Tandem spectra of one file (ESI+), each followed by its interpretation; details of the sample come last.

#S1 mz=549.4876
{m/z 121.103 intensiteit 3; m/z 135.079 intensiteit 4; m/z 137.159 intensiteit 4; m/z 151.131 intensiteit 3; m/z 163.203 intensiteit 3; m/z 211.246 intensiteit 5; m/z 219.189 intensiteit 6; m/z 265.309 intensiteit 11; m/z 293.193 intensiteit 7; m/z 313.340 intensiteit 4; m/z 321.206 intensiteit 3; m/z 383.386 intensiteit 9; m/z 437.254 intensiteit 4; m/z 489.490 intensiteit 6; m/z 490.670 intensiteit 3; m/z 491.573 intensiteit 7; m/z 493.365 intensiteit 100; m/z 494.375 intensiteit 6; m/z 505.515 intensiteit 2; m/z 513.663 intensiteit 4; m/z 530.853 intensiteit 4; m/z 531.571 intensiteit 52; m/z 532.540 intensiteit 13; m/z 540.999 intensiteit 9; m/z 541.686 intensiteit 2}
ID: The ion is C35H65O4+. A better scan would help confirm this. Retention 41.2 min.

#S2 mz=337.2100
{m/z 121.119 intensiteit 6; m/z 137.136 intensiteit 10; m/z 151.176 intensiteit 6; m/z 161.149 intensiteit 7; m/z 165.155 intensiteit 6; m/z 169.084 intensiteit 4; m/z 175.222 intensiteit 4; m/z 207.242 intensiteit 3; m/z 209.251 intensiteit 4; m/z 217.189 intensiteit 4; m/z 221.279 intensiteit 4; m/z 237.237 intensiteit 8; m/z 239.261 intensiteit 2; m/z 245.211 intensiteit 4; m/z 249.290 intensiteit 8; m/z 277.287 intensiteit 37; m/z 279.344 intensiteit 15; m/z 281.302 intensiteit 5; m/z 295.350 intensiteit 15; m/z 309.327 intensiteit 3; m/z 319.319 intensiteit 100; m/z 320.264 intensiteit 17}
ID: Ion formula probably C18H29N2O4+. A better scan would help confirm this. Much of the strong signal is not assigned to this ion. Retention 41.1 min.

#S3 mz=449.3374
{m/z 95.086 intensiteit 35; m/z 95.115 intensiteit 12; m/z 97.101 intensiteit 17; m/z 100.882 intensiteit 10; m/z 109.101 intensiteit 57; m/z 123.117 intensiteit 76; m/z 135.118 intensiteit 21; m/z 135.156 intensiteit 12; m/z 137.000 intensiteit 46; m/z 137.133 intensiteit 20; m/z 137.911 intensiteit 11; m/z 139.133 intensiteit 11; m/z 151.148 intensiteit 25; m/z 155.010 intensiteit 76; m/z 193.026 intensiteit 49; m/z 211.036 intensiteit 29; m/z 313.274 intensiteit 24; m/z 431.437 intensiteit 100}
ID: By mass alone: 137.133 C10H17+, 135.118 C10H15+, 123.117 C9H15+, 109.101 C8H13+, 97.101 C7H13+, 95.086 C7H11+. Retention 40.7 min.

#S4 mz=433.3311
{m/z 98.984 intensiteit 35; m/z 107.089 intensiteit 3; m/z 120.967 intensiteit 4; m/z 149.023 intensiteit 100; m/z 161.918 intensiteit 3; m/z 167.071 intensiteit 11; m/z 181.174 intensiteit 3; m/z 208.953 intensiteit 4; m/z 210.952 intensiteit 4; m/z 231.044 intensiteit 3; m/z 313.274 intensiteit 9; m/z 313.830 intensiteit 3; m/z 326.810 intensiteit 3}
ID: Ion formula probably C27H45O4+. (p = 0.58). Retention 40.5 min.
Candidates for C27H44O4 [M+H]+, with the chance of each: 2-O-decyl 1-O-nonyl benzene-1,2-dicarboxylate, CCCCCCCCCCOC(=O)c1ccccc1C(=O)OCCCCCCCCC (0.16) | not listed (0.84)
Peaks: 149.023: C8H5O3+ | 167.071: C9H11O3+ | 313.274: C19H37O3+ (loss of C8H8O)

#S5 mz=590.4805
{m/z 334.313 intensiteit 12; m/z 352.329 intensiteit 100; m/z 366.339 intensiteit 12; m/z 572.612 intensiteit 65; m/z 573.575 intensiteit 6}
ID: The ion is C33H68NO5S+. A better scan would help confirm this. Much of the strong signal is not assigned to this ion. Retention 40.6 min.

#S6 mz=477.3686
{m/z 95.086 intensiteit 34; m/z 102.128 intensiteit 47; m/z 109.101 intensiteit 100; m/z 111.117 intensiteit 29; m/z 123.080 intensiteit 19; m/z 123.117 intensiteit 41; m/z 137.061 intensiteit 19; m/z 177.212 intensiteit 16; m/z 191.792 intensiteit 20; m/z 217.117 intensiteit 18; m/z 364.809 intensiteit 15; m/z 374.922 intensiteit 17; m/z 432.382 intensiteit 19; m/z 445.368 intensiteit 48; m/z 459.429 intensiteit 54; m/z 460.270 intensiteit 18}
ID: By mass alone: 123.117 C9H15+, 111.117 C8H15+, 109.101 C8H13+, 102.128 C6H16N+, 95.086 C7H11+. Retention 40.5 min.

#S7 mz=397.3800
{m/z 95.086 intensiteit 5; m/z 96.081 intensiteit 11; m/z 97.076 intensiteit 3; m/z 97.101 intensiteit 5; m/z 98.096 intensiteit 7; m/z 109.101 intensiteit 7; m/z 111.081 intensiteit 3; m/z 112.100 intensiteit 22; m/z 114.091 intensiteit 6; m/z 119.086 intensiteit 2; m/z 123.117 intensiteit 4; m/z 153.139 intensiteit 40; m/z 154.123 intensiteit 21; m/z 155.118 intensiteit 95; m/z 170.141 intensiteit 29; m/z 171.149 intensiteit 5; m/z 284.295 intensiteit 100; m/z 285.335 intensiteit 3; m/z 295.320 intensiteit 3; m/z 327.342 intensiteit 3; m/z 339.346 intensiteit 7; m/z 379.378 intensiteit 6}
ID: Formula candidates: C24H49N2O2+ (86% of fragment height). By mass alone: 153.139 C9H17N2+, 109.101 C8H13+, 98.096 C6H12N+, 96.081 C6H10N+, 95.086 C7H11+. Retention 41.2 min.

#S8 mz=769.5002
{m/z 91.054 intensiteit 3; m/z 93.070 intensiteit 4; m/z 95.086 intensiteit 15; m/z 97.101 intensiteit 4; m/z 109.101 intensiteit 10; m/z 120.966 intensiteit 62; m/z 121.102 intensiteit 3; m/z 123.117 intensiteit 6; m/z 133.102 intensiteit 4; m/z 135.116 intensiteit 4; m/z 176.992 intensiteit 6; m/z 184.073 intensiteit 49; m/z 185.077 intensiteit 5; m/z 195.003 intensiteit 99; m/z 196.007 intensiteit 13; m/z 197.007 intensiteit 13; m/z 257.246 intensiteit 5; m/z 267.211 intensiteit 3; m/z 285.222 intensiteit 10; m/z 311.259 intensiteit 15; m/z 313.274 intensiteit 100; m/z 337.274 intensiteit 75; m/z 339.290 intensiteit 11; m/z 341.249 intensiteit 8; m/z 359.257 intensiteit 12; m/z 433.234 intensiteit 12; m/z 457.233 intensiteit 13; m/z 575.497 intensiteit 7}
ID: By mass alone: 123.117 C9H15+, 109.101 C8H13+, 95.086 C7H11+. Retention 40.5 min.

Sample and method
Species: Mus musculus; MERS coronavirus
Mass spectrometer: LTQ Orbitrap Velos
Treatment: icMERS-CoV MA1 infection, 5x10^4 pfu
Time: day 2
Dose: 5x10^4 pfu
Material: lung
Method: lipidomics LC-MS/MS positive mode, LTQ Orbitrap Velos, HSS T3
Strain: C57BL/6J-hDPP4
Title: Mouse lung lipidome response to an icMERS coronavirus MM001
